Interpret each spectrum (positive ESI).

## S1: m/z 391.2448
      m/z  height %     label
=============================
 391.2447       100 C18H35N2O7+ (precursor)
 130.0866        70 C6H12NO2+
  84.0815        50 C5H10N+
 110.0718        48
  74.0608        44 C3H8NO+
  72.0816        34 C4H10N+
 331.2235        32 C16H31N2O5+ (C2H4O2 lost)
 173.1289        29 C8H17N2O2+
 149.0237        29 C8H5O3+
 243.1093        23
C18H35N2O7+; most likely C18H34N2O7 as [M+H]+. No structure assigned. Class: Carboxylic acids and derivatives. A better scan would help confirm this. (p = 0.89). Retention 8.4 min.

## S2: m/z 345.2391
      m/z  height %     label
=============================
 159.1132       100 C7H15N2O2+
  84.0815        58 C5H10N+
 142.0867        49 C7H12NO2+
  98.0971        39 C6H12N+
 345.2393        32 C17H33N2O5+ (precursor)
 128.0711        19 C6H10NO2+
 130.0867        16 C6H12NO2+
  70.0660        15  C4H8N+
  86.0972        11 C5H12N+
 116.0711         8 C5H10NO2+
C17H33N2O5+; most likely C17H32N2O5 as [M+H]+. No structure assigned. A better scan would help confirm this. (p = 0.71). Retention 8.4 min.

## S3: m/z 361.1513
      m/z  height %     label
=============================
  84.0815       100 C5H10N+
  70.0660        62  C4H8N+
 130.0867        31 C6H12NO2+
 301.2130        31
 361.1514        26 C17H21N4O5+ (precursor)
 116.0711        23 C5H10NO2+
 298.1192        19 C16H16N3O3+ (CH5NO2 lost)
  86.0971        17 C5H12N+
 189.0665        16 C10H9N2O2+
 110.0718        13 C5H8N3+
Ion formula probably C17H21N4O5+. (p = 0.52). Retention 8.4 min.

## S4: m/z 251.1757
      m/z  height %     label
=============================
 251.1760       100 C14H23N2O2+ (precursor)
 234.1243        18
  84.0816        13 C5H10N+
  70.0660         5  C4H8N+
 116.0712         5 C5H10NO2+
  86.0972         4 C5H12N+
 205.1201         4
 151.1235         3 C9H15N2+
 120.0576         2 C8H8O+•
  72.0817         2 C4H10N+
Ion formula probably C14H23N2O2+. (p = 0.52). Retention 8.4 min.

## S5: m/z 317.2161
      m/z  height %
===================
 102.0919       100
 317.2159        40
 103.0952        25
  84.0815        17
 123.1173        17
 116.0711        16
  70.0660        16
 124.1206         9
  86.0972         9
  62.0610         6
C16H30NO5+; most likely C16H29NO5 as [M+H]+. No structure assigned. What was isolated is the M+1 isotope of that ion. (p = 0.79). Retention 8.4 min.

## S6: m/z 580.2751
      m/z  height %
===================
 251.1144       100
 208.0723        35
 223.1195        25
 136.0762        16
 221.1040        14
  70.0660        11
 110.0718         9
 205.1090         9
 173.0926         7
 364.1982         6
Small ions: 173.0926 C7H13N2O3+, 70.0660 C4H8N+. Retention 8.4 min.

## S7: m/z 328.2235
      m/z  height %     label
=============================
 116.0711       100 C5H10NO2+
 196.1338        50 C11H18NO2+
 213.1604        49 C11H21N2O2+
  72.0816        45 C4H10N+
  70.0660        41  C4H8N+
 185.1655        34 C10H21N2O+
  86.0972        29 C5H12N+
  84.0815        24 C5H10N+
 110.0719        13 C5H8N3+
  98.9848        12
[M+H]+ of C16H29N3O4; a weak lead is Leu-Val-Pro, CC(C)CC(N)C(=O)NC(C(=O)N1CCCC1C(=O)O)C(C)C or something close to it. Class: Carboxylic acids and derivatives. (p = 0.51). Retention 8.4 min.
Candidates for C16H29N3O4 [M+H]+, with the chance of each: 10% Ile-Val-Pro, CCC(C)C(N)C(=O)NC(C(=O)N1CCCC1C(=O)O)C(C)C | 8% Val-Ile-Pro, CCC(C)C(NC(=O)C(N)C(C)C)C(=O)N1CCCC1C(=O)O | 6% Leu-Val-Pro, CC(C)CC(N)C(=O)NC(C(=O)N1CCCC1C(=O)O)C(C)C | 4% Val-Leu-Pro, CC(C)CC(NC(=O)C(N)C(C)C)C(=O)N1CCCC1C(=O)O | 72% not listed

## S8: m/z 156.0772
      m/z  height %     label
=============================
 110.0718       100 C5H8N3+ (CH2O2 lost)
 156.0771        24 C6H10N3O2+ (precursor)
  69.0707        10 C5H9+ (CHN3O2 lost)
  81.0707        10
  97.0654        10
  95.0862        10
  93.0706         7
  95.0610         7 C5H7N2+ (CH3NO2 lost)
 111.0811         7
  67.0552         7 C5H7+ (CH3N3O2 lost)
[M+H]+ of C6H9N3O2; a weak lead is histidine, NC(Cc1c[nH]cn1)C(=O)O or something close to it. (p = 0.62). Retention 8.4 min.
Candidates for C6H9N3O2 [M+H]+, with the chance of each: 24% histidine, NC(Cc1c[nH]cn1)C(=O)O | 76% not listed

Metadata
Organism or sample type: Mus musculus
Mass spectrometer: Q-Exactive
Study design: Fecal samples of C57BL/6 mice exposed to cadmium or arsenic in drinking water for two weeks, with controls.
Strain: C57BL/6
Method: nanoLC Q-Exactive positive DDA
Time: 2 weeks exposure
Material: feces
Medium: drinking water
Data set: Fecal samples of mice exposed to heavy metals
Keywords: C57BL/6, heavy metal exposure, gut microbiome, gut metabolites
